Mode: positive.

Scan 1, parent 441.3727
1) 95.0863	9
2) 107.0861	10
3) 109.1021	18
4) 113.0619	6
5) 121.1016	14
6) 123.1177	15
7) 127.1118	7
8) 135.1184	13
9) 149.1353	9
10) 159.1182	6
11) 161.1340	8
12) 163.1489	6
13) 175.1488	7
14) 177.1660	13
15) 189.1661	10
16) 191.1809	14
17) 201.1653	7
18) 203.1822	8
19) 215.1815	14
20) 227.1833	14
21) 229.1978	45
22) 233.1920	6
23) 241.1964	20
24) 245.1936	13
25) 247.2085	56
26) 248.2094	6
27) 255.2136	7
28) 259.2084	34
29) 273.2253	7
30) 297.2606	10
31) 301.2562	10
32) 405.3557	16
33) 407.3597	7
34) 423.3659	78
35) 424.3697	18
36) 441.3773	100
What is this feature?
Fragments: 423.3659 C30H47O+, 241.1964 C18H25+. Ion formula C30H49O2+; adduct and structure open. Elutes at 849 s.

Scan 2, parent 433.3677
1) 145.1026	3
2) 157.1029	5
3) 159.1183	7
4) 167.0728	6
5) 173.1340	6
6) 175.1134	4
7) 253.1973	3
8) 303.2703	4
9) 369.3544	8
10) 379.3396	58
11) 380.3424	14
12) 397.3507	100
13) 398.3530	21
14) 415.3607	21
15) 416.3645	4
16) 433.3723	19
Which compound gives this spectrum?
Fragments: 415.3607 C28H47O2+, 379.3396 C28H43+, 369.3544 C27H45+, 173.1340 C13H17+. C28H49O3+; most likely C28H48O3 as [M+H]+. No structure assigned. Elutes at 855 s.

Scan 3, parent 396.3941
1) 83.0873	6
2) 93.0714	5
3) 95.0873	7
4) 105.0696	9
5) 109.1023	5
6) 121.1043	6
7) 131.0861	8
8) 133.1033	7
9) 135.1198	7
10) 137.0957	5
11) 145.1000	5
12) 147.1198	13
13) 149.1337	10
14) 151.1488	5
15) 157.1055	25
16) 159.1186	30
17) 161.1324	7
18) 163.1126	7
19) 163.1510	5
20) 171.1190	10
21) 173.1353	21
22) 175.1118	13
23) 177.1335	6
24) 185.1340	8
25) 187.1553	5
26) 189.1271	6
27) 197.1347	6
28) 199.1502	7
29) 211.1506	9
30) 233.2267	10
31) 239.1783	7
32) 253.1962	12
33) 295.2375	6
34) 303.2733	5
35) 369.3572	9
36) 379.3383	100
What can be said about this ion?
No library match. Formula: undetermined. Fragments with one fitting formula: 109.1023 C8H13+, 93.0714 C7H9+. Elutes at 855 s.

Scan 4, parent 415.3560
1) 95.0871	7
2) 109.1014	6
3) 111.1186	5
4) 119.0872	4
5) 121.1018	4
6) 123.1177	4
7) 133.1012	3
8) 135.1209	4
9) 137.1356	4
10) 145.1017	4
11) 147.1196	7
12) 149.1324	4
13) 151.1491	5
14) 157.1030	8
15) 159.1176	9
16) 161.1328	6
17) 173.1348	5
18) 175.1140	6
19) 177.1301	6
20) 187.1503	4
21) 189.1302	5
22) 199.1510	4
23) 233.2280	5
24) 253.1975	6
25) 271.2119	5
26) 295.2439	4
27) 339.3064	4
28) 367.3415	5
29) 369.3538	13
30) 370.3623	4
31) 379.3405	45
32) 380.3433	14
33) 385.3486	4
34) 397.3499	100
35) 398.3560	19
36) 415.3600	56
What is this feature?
Assigned ions: 397.3499 C28H45O+, 369.3538 C27H45+. C28H47O2+; most likely C28H46O2 as [M+H]+. No structure assigned. Elutes at 856 s.

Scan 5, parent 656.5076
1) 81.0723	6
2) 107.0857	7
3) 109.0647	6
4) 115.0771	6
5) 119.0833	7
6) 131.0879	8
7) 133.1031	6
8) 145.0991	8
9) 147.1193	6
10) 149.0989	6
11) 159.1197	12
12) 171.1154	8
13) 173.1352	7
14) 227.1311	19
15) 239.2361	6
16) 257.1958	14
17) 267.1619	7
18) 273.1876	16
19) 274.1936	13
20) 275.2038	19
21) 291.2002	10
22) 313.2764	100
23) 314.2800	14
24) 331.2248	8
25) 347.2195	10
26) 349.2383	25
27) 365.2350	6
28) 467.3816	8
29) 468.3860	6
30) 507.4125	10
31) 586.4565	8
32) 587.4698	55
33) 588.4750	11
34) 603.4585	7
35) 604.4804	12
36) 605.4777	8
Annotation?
Ion formula probably C37H70NO8+. A better scan would help confirm this. Elutes at 859 s.

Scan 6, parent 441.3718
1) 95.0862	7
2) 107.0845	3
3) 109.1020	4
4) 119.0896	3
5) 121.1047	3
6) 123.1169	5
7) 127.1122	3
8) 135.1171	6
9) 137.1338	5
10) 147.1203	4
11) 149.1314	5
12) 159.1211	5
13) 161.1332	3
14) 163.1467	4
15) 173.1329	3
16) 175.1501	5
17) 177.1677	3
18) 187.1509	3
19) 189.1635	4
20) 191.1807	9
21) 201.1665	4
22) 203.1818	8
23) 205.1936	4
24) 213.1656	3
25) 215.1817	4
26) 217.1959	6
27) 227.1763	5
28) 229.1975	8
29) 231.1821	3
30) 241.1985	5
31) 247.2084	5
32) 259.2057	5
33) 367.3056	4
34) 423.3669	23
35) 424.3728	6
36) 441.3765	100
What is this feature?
Ion formula C30H49O2+; adduct and structure open. Elutes at 862 s.

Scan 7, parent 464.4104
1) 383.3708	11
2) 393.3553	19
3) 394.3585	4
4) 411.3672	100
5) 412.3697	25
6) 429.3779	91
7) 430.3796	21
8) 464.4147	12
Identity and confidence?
Assigned ions: 393.3553 C29H45+, 383.3708 C28H47+. Ion formula C29H54NO3+; adduct and structure open. Elutes at 865 s.

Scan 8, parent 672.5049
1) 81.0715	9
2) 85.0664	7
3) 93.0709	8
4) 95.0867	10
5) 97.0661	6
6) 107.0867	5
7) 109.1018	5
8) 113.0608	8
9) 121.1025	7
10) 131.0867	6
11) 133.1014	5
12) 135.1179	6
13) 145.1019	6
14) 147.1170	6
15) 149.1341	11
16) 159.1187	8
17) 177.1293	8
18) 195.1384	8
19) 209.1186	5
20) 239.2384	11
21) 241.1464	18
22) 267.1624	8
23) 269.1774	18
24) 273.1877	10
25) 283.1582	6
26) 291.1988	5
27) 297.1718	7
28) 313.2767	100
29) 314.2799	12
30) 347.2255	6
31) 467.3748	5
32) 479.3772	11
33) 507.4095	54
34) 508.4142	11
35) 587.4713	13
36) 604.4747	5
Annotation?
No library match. Formula: undetermined. Fragments with one fitting formula: 95.0867 C7H11+, 93.0709 C7H9+, 81.0715 C6H9+. Elutes at 867 s.

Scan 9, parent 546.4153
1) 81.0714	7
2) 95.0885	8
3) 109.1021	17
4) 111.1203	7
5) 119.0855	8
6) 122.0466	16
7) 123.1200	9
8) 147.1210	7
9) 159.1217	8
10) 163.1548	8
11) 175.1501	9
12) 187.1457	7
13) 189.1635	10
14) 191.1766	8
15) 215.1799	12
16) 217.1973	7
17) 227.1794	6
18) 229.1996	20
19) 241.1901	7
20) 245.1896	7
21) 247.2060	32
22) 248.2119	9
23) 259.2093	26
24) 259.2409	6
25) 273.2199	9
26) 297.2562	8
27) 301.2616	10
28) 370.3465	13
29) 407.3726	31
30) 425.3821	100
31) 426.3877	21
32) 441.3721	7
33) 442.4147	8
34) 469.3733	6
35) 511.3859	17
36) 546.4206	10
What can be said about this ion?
Ion formula C33H56NO5+; adduct and structure open. A better scan would help confirm this. Elutes at 869 s.

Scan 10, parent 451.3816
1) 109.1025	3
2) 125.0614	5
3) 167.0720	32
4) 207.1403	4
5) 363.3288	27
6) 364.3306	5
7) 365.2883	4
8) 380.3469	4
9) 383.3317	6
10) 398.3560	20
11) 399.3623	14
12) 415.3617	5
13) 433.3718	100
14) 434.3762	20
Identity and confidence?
Ion formula probably C28H51O4+. A better scan would help confirm this. Elutes at 869 s.

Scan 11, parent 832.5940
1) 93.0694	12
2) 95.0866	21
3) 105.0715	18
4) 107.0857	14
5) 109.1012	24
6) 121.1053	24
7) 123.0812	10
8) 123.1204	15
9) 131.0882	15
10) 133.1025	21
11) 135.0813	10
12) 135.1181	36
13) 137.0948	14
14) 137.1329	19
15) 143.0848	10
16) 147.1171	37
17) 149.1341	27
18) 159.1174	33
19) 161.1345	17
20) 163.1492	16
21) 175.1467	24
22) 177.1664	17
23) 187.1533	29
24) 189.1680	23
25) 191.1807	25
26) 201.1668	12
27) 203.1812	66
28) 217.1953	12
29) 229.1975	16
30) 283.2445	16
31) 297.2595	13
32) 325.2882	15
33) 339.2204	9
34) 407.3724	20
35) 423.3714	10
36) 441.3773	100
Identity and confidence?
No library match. Formula: undetermined. Fragments with one fitting formula: 137.1329 C10H17+, 95.0866 C7H11+. Elutes at 870 s.

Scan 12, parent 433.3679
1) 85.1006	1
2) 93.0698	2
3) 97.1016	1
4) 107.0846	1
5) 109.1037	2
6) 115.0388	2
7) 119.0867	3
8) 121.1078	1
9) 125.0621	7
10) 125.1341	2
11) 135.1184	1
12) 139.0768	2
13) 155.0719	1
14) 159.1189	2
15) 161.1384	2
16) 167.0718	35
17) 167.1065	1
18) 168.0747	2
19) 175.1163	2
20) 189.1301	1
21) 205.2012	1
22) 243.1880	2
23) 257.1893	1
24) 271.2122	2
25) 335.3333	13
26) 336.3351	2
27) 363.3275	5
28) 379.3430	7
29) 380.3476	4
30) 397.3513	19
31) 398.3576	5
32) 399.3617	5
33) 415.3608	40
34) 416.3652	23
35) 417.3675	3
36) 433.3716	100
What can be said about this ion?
Ion formula probably C28H49O3+. A better scan would help confirm this. Elutes at 870 s.

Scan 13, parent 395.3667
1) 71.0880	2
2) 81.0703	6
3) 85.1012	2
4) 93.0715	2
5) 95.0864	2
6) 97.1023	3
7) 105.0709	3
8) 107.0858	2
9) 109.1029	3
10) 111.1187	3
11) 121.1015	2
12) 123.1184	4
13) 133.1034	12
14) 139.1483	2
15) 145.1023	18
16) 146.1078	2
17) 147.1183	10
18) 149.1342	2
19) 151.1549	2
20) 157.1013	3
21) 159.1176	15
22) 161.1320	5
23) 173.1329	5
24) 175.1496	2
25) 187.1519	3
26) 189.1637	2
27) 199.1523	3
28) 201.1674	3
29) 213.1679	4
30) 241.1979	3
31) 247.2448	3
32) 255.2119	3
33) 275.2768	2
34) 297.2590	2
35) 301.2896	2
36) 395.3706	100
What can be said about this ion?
Fragments: 173.1329 C13H17+, 145.1023 C11H13+, 105.0709 C8H9+, 81.0703 C6H9+. Ion formula probably C29H47+. Likely class: Steroids and steroid derivatives. Elutes at 871 s.
Chance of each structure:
0.19 Ikshusterol, CCC(CCC(C)C1CCC2C3C(O)C=C4CC(O)CCC4(C)C3CCC12C)C(C)C as [M+H-2H2O]+
0.04 Stigmast-4-ene-3,6-diol, CCC(CCC(C)C1CCC2C3CC(O)C4=CC(O)CCC4(C)C3CCC12C)C(C)C as [M+H-2H2O]+
0.04 CCC(CCC(C)C1CCC2C3C=CC4=CC=CCC4(C)C3CCC12C)C(C)C as [M+H]+
0.73 other

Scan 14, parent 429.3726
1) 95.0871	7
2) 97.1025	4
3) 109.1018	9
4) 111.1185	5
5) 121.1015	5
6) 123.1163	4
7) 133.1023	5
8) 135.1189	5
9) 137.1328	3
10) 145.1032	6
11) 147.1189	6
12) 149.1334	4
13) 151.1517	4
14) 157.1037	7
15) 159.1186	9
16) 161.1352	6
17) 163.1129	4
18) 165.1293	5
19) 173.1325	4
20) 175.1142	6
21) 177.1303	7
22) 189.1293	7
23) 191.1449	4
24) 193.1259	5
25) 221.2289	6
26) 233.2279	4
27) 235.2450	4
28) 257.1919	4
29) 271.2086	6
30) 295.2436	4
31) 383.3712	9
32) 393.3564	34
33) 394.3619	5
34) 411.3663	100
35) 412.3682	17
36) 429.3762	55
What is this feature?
Ion formula probably C29H49O2+. Another ion of the same compound would help confirm this. Elutes at 871 s.

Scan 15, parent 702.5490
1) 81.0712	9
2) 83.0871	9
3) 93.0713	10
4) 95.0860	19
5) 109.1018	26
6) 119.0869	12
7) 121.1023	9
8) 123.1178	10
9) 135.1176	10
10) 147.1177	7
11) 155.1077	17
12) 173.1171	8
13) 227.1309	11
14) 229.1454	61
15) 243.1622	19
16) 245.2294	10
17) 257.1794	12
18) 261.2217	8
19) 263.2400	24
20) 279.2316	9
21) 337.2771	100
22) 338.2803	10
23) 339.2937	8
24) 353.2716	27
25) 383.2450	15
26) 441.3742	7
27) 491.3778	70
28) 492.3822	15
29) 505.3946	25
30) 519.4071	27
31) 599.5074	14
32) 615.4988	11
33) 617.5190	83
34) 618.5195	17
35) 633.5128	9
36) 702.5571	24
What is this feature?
Ion formula probably C39H76NO9+. Elutes at 874 s.

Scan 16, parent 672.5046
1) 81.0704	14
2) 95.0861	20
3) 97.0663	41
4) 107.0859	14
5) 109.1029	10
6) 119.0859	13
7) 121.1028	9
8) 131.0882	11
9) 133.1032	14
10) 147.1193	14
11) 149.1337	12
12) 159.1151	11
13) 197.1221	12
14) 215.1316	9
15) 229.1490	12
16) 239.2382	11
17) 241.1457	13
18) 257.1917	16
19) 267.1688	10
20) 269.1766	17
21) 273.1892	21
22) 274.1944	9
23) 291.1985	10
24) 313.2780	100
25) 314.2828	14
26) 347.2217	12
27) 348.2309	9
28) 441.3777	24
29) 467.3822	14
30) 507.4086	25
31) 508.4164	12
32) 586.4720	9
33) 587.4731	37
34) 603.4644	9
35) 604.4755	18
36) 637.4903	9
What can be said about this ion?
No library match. Formula: undetermined. Fragments with one fitting formula: 97.0663 C6H9O+, 95.0861 C7H11+, 81.0704 C6H9+. Elutes at 875 s.

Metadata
Source given for the study: eudicotyledons
Instrument: Maxis II q-TOF
Preparation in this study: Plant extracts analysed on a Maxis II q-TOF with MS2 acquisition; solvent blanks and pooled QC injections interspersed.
Data set: Various plant parts
Keywords: Euphorbia, LC-MS
